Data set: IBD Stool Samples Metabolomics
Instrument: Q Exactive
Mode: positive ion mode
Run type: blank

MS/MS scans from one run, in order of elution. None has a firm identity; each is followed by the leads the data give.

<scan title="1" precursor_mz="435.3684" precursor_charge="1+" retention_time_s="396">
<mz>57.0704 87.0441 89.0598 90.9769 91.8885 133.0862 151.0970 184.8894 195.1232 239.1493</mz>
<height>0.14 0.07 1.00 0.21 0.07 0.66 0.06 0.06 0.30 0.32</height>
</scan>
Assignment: [M+H]+ of C24H50O6; a weak lead is CCCCCCCCCCCCCCOCCOCCOCCOCCOCCO or something close to it.
Ranked candidates for C24H50O6 [M+H]+: CCCCCCCCCCCCCCOCCOCCOCCOCCOCCO (0.50); CCCCCCCCCCCCC(C)OCCOCCOCCOCCOCCO (in silico) (0.03); other (0.47)
Peaks: 239.1493: C10H23O6+ (loss of C14H28); 195.1232: C8H19O5+; 151.0970: C6H15O4+; 87.0441: C4H7O2+; 57.0704: C4H9+

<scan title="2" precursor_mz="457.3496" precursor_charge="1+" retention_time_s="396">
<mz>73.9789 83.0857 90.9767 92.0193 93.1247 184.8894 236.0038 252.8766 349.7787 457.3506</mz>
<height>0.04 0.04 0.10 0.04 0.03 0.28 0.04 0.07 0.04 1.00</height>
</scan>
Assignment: Ion formula C24H50NaO6+; adduct and structure open. This ion alone may not settle the call.

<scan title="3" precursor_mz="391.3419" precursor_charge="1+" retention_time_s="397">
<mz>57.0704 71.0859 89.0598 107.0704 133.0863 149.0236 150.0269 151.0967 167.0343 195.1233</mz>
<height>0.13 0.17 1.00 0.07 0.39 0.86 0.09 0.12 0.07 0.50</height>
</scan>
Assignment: [M+H]+ of C22H46O5; a weak lead is 2-[2-[2-(2-tetradecoxyethoxy)ethoxy]ethoxy]ethanol, CCCCCCCCCCCCCCOCCOCCOCCOCCO or something close to it. Class: Organooxygen compounds.
Ranked candidates for C22H46O5 [M+H]+: 2-[2-[2-(2-tetradecoxyethoxy)ethoxy]ethoxy]ethanol, CCCCCCCCCCCCCCOCCOCCOCCOCCO (0.65); other (0.35)
Peaks: 195.1233: C8H19O5+ (loss of C14H28); 151.0967: C6H15O4+; 107.0704: C4H11O3+; 71.0859: C5H11+; 57.0704: C4H9+
